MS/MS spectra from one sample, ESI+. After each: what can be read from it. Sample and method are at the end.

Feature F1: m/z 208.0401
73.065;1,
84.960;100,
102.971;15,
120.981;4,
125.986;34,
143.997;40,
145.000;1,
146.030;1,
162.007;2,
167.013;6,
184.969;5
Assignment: Probably not a sample metabolite as such: calcium adduct ion, CaC7H10N3O2+. Retention 14.8 min.

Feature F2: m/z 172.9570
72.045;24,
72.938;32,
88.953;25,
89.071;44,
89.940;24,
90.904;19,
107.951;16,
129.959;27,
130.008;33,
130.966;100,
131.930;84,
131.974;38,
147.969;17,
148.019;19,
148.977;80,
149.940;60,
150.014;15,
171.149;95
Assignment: Reads as inorganic or metal-containing ion. A better scan would help confirm this. Retention 14.8 min.

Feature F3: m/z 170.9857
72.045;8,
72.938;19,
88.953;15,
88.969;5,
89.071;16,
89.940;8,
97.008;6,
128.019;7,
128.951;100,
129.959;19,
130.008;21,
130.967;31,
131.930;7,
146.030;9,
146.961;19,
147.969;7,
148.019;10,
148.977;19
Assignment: Reads as inorganic or metal-containing ion. Retention 14.8 min.

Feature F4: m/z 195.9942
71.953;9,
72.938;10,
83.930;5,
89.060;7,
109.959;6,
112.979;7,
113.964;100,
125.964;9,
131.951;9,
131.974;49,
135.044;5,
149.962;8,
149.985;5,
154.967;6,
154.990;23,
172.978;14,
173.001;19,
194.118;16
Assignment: Reads as inorganic or metal-containing ion. A better scan would help confirm this. Retention 14.8 min.

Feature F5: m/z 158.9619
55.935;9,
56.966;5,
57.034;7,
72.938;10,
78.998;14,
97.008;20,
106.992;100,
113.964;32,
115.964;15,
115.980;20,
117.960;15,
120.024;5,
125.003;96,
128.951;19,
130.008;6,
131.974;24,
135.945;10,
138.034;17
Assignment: Reads as inorganic or metal-containing ion. A better scan would help confirm this. Retention 14.9 min.

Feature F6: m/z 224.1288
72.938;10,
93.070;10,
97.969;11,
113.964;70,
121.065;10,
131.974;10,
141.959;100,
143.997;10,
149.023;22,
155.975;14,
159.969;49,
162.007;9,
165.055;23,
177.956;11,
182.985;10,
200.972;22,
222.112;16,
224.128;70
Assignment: Best ion formula, uncertain: C12H18NO3+. This spectrum alone may not be enough to confirm it. Some main peaks are unassigned, so the spectrum may be mixed. Retention 14.9 min.

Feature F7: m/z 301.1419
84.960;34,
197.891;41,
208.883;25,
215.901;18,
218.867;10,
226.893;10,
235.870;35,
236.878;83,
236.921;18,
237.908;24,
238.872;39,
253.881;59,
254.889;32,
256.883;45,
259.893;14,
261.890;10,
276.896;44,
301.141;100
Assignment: Best ion formula, uncertain: C16H22NaO4+. This ion alone may not settle the call. Some main peaks are unassigned, so the spectrum may be mixed. Retention 14.9 min.

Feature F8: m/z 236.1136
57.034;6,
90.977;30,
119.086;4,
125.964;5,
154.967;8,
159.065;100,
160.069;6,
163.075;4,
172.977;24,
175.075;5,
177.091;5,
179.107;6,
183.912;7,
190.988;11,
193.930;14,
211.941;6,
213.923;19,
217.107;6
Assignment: Tentatively triacetin, CC(=O)OCC(COC(C)=O)OC(C)=O or a related isomer (C9H14O6, [M+NH4]+). Retention 14.9 min.
Peak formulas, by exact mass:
57.034 C3H5O+
159.065 C7H11O4+
Ranked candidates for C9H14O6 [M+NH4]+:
triacetin, CC(=O)OCC(COC(C)=O)OC(C)=O (13%)
not listed (87%)

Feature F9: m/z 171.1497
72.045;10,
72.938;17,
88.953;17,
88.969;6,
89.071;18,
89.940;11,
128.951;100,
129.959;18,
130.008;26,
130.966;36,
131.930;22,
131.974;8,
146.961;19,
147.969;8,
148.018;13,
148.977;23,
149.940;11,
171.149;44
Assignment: Best ion formula, uncertain: C9H19N2O+. This spectrum alone may not be enough to confirm it. Some main peaks are unassigned, so the spectrum may be mixed. Retention 14.9 min.

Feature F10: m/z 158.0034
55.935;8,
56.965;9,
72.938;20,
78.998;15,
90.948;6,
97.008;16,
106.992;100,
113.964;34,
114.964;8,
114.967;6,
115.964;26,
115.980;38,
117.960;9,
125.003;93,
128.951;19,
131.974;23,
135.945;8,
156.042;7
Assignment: Reads as inorganic or metal-containing ion. Retention 14.9 min.

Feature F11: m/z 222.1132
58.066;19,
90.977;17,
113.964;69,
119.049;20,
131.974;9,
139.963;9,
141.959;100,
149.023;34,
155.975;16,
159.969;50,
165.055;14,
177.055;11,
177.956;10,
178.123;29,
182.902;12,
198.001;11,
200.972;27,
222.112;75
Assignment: Best ion formula, uncertain: C12H16NO3+. Some main peaks are unassigned, so the spectrum may be mixed. Retention 14.9 min.

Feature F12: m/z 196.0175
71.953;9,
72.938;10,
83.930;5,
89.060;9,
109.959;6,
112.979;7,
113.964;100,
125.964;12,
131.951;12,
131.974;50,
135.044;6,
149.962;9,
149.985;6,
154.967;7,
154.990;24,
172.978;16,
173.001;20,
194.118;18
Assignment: Reads as inorganic or metal-containing ion. Retention 14.9 min.

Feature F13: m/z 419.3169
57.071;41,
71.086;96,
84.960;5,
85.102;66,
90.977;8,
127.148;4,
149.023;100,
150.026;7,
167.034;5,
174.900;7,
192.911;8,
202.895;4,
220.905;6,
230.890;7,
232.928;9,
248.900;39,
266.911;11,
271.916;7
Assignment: Likely formula C26H42O4 ([M+H]+, ion C26H43O4+). Class: Benzene and substituted derivatives. A better scan would help confirm this. Retention 14.9 min.
Peak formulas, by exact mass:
57.071 C4H9+
71.086 C5H11+
85.102 C6H13+
127.148 C9H19+
149.023 C8H5O3+
167.034 C8H7O4+
Ranked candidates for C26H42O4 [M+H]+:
Diisononyl phthalate, CC(C)CCCCCCOC(=O)c1ccccc1C(=O)OCCCCCCC(C)C (30%)
Bis(3,5,5-trimethylhexyl) phthalate, CC(CCOC(=O)c1ccccc1C(=O)OCCC(C)CC(C)(C)C)CC(C)(C)C (7%)
not listed (63%)

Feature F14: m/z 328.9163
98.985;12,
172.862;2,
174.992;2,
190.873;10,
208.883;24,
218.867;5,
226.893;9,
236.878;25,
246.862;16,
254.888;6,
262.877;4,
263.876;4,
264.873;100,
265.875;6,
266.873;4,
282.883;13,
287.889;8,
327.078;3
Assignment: Reads as inorganic or metal-containing ion. Retention 14.9 min.

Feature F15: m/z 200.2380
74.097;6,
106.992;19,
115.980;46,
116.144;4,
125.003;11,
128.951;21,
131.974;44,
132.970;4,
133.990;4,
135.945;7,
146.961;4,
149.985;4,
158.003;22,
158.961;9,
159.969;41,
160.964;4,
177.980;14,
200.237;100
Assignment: Best ion formula, uncertain: C13H30N+. Some main peaks are unassigned, so the spectrum may be mixed. Retention 14.9 min.

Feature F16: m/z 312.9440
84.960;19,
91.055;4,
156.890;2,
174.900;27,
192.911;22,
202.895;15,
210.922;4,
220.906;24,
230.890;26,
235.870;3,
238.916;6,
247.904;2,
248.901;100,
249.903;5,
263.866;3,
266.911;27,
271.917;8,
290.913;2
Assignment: Reads as inorganic or metal-containing ion. Retention 14.9 min.

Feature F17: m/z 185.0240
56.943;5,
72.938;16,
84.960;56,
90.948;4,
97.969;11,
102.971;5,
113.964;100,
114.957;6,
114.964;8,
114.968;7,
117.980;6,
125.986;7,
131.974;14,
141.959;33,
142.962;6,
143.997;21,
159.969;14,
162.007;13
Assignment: Reads as inorganic or metal-containing ion. Retention 14.9 min.

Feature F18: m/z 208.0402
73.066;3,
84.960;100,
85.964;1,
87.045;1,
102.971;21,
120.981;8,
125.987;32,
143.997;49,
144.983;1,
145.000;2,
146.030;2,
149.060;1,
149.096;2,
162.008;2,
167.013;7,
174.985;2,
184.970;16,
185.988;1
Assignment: Probably not a sample metabolite as such: calcium adduct ion, CaC7H10N3O2+. Retention 14.9 min.

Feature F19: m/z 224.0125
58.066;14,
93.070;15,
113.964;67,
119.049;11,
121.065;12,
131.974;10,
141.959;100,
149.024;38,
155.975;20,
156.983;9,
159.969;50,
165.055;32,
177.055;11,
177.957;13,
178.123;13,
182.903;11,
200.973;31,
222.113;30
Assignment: Reads as inorganic or metal-containing ion. Retention 14.9 min.

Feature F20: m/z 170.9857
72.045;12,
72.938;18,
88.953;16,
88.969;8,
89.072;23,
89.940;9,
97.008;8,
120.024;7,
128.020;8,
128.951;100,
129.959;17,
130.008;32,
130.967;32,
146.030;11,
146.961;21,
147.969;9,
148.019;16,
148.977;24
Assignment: Reads as inorganic or metal-containing ion. Retention 14.9 min.

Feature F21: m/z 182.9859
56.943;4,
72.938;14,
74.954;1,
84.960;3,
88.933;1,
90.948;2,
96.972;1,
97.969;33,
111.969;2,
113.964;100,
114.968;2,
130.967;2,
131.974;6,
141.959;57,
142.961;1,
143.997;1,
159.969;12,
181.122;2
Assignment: Reads as inorganic or metal-containing ion. Retention 14.9 min.

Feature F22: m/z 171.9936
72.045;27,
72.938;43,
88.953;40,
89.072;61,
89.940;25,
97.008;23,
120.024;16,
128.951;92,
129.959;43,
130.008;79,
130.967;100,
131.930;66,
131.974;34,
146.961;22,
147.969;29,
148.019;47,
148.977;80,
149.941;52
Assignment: Probably not a sample metabolite as such: iron adduct ion, FeC4H8N2O2+. Retention 15.0 min.

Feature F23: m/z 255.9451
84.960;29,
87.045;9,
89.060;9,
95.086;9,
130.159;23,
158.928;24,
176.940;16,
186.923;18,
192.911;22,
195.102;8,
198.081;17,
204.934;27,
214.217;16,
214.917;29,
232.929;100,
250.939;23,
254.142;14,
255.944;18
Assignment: Reads as inorganic or metal-containing ion. Retention 15.0 min.

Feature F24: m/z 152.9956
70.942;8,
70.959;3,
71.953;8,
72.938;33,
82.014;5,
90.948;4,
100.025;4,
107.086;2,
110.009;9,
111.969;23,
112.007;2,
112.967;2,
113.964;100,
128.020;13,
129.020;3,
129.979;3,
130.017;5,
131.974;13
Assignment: Reads as inorganic or metal-containing ion. Retention 15.0 min.

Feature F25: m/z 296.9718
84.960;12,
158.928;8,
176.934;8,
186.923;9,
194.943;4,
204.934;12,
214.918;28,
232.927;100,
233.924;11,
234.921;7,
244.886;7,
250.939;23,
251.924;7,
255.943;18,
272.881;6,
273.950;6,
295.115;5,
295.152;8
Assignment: Reads as inorganic or metal-containing ion. Retention 15.0 min.

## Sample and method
Listed for the study as a whole: Synechococcus, environmental samples
Acquired on: Q Exactive HF-X
Preparation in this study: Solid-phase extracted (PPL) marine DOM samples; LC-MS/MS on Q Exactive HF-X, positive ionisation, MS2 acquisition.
Method: positive mode, MS2, Q Exactive HF-X
Project: DOM Interlab-LCMS 2021 - lab 18
Tags: DOM, Interlab LCMS
